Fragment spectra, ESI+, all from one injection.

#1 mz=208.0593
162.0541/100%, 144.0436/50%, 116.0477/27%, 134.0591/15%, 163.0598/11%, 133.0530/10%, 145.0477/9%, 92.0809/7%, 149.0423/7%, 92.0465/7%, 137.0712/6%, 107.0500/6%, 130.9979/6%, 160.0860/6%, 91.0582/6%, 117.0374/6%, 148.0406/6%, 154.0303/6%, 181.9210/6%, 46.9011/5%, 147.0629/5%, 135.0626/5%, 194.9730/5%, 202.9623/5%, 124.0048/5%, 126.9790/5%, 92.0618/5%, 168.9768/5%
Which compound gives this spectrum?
Tentative composition C10H10NO4+. This scan alone may not settle the call. RT = 2.1 min.
Fragment ions: 116.0477: C8H6N+ (C2H4O4 lost) | 134.0591: C8H8NO+ (C2H2O3 lost) | 144.0436: C9H6NO+ (CH2O2 + H2O lost) | 162.0541: C9H8NO2+ (CH2O2 lost)

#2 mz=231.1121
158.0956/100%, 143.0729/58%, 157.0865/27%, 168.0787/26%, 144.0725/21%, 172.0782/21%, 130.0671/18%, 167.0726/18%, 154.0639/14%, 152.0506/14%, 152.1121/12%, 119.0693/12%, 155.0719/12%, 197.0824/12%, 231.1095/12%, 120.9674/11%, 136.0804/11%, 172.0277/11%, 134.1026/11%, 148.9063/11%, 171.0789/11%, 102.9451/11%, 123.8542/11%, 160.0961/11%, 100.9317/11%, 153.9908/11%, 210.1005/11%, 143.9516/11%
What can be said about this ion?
Likely formula C13H14N2O2 ([M+H]+, ion C13H15N2O2+). RT = 2.1 min

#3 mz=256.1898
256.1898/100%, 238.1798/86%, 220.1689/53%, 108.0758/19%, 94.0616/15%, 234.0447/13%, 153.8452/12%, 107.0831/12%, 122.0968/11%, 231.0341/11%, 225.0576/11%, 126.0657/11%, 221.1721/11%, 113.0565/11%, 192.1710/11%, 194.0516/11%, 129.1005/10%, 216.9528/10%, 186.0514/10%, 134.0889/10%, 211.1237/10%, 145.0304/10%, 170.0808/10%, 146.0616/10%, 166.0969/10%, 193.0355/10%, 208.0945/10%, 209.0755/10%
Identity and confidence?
The ion is C14H26NO3+. RT = 2.4 min

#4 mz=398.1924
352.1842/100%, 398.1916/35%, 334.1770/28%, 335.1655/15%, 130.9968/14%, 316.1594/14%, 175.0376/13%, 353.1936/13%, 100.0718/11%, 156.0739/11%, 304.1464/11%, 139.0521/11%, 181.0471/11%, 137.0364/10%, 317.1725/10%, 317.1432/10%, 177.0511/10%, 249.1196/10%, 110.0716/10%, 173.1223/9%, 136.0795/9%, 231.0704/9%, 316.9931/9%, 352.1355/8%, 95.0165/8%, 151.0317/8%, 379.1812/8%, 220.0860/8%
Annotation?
Precursor loses CH2O2 to 352.1842, CH2O2 + H2O to 334.1770. RT = 2.7 min

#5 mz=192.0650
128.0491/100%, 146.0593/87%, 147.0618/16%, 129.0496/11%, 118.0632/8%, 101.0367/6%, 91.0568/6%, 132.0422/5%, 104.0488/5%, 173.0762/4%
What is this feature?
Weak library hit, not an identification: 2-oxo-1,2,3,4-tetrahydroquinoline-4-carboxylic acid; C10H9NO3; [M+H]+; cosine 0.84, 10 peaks. Formula candidates: C10H10NO3+ (41% of fragment height). If right, neutral C10H9NO3, [M+H]+. Under C10H10NO3+: main product ions: 146.0593 C9H8NO+, 128.0491 C9H6N+, 104.0488 C7H6N+. Precursor loses CH2O2 to 146.0593, CH2O2 + H2O to 128.0491. RT = 2.7 min

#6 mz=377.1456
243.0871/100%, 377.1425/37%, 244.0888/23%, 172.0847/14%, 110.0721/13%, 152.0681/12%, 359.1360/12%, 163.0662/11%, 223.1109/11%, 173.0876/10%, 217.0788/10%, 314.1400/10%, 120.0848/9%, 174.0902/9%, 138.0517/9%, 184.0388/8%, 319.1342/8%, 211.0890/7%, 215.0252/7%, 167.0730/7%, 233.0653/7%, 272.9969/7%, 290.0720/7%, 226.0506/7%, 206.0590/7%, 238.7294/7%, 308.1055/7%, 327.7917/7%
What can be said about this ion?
Tentatively Riboflavin, Cc1cc2nc3c(=O)[nH]c(=O)nc-3n(CC(O)C(O)C(O)CO)c2cc1C (C17H20N4O6, [M+H]+). Class: Pteridines and derivatives. RT = 2.8 min.
Fragment ions: 172.0847: C10H10N3+ | 174.0902: C11H12NO+ | 184.0388: C11H6NO2+ | 206.0590: C14H8NO+ | 233.0653: C10H9N4O3+ | 243.0871: C12H11N4O2+ | 377.1425: precursor
Ranked candidates for C17H20N4O6 [M+H]+: Riboflavin, Cc1cc2nc3c(=O)[nH]c(=O)nc-3n(CC(O)C(O)C(O)CO)c2cc1C, p=0.56 | Cc1ccc2c(nc3c(=O)[nH]c(=O)nc-3n2CC(O)C(O)C(O)CO)c1C, p=0.06 | not listed, p=0.38

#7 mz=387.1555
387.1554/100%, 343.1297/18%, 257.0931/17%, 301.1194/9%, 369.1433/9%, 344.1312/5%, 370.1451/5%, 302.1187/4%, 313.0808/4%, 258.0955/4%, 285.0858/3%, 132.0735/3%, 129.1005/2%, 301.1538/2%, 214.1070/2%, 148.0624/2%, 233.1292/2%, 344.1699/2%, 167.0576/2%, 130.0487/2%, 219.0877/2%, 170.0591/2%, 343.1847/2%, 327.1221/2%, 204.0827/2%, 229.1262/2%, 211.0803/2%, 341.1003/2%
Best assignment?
Precursor loses H2O to 369.1433, C3H2O3 to 301.1538. Fragments with one fitting formula: 130.0487 C5H8NO3+. RT = 3.0 min

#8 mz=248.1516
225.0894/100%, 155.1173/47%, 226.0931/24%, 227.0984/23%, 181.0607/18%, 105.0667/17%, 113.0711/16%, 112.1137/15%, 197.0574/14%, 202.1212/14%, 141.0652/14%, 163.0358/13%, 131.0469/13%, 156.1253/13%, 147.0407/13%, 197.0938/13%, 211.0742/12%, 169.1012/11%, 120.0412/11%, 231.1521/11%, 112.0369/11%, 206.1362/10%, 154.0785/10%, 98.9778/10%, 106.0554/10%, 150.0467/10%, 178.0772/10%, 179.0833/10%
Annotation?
Fragments with one fitting formula: 169.1012 C13H13+, 113.0711 C5H9N2O+. RT = 3.0 min

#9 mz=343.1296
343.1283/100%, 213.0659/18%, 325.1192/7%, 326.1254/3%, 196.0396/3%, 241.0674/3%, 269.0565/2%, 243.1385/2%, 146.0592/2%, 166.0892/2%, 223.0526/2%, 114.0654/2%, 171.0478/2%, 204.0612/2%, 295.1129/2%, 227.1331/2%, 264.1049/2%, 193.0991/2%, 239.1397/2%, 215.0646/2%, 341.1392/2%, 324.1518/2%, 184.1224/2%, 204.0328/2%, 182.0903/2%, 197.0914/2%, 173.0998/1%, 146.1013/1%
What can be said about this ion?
Precursor loses H2O to 325.1192. RT = 3.0 min

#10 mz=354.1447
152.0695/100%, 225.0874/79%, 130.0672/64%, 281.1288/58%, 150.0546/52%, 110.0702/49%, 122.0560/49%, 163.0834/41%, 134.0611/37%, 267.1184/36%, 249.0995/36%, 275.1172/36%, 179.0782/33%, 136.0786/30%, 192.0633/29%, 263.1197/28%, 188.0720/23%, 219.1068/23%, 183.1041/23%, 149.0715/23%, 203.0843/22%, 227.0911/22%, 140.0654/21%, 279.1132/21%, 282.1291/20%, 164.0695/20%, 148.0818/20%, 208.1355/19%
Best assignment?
Precursor loses C2H5NO2 to 279.1132. RT = 3.1 min

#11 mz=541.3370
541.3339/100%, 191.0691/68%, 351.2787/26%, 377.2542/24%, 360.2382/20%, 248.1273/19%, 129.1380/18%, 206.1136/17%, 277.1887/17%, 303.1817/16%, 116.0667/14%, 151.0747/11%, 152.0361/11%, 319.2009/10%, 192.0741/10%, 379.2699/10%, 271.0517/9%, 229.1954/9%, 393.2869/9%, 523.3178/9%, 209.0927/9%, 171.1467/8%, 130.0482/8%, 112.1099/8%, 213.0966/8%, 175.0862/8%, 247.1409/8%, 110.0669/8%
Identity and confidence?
Fragments with one fitting formula: 129.1380 C7H17N2+. RT = 3.2 min

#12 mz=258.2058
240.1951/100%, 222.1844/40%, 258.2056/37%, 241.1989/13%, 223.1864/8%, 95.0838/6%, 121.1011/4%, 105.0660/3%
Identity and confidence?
Likely formula C14H27NO3 ([M+H]+, ion C14H28NO3+). RT = 3.3 min.
Fragment ions: 95.0838: C7H11+ | 222.1844: C14H24NO+ (2 H2O lost) | 240.1951: C14H26NO2+ (H2O lost) | 258.2056: precursor
Ranked candidates for C14H27NO3 [M+H]+: CC1NC(CCCCCCCC(=O)O)CCC1O, p=0.20 | not listed, p=0.80

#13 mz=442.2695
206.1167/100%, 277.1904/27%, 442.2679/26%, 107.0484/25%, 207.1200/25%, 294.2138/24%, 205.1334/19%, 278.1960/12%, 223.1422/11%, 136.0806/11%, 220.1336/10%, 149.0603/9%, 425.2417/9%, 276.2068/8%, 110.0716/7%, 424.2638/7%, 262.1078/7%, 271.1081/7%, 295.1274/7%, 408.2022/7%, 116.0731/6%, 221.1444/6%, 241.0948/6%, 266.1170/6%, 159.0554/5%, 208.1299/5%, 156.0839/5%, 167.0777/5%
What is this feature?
Likely formula C25H35N3O4 ([M+H]+, ion C25H36N3O4+). Class: Phenols. RT = 3.6 min.
Fragment ions: 107.0484: C7H7O+ | 110.0716: C5H8N3+ | 159.0554: C9H7N2O+ | 205.1334: C12H17N2O+ | 206.1167: C12H16NO2+ | 220.1336: C13H18NO2+ | 223.1422: C12H19N2O2+ | 241.0948: C14H13N2O2+ | 262.1078: C14H16NO4+ | 266.1170: C17H16NO2+ | 271.1081: C15H15N2O3+ | 276.2068: C16H26N3O+ | 277.1904: C16H25N2O2+ | 294.2138: C16H28N3O2+ | 425.2417: C25H33N2O4+ (NH3 lost) | 442.2679: precursor
Ranked candidates for C25H35N3O4 [M+H]+: NCCCCN(CCCNC(=O)CCc1ccc(O)cc1)C(=O)CCc1ccc(O)cc1 (in silico), p=0.11 | O=C(CCc1ccc(O)cc1)NCCCCNCCCNC(=O)CCc1ccc(O)cc1 (in silico), p=0.05 | not listed, p=0.84

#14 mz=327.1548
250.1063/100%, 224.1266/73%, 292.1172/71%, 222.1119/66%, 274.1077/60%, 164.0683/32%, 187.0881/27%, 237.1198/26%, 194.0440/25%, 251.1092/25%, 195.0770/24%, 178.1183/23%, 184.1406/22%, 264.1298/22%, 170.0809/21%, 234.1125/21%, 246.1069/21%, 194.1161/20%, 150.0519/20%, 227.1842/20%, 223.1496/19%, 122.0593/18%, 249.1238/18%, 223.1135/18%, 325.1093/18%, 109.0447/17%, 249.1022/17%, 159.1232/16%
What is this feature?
Formula candidates: C15H23N2O6+ (83% of fragment height). Precursor loses H2O + NH3 to 292.1172. RT = 3.6 min

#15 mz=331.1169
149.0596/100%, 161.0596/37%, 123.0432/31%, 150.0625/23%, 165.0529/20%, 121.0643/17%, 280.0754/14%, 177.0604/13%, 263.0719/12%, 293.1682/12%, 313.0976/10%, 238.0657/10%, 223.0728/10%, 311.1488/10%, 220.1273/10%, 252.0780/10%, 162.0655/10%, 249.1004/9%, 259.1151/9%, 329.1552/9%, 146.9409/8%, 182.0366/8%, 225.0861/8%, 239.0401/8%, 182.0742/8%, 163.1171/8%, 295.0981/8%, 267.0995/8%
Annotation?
Likely formula C18H18O6 ([M+H]+, ion C18H19O6+). RT = 3.9 min.
Fragment ions: 121.0643: C8H9O+ | 123.0432: C7H7O2+ | 149.0596: C9H9O2+ | 161.0596: C10H9O2+ | 165.0529: C9H9O3+ | 223.0728: C15H11O2+ | 267.0995: C17H15O3+ (CH2O2 + H2O lost)

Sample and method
Species: Mus musculus
MS platform: maXis
Study design: Control mouse dataset with aqueous (A) and organic (B) extraction fractions of numbered samples, plus chow, stool, control and QC samples. Runs are triplicate injections of each sample.
Preparation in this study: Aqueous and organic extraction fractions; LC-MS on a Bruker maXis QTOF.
Sample: material: stool; extract: aqueous
Study: Mouse dataset
Tags: Mouse
Accession: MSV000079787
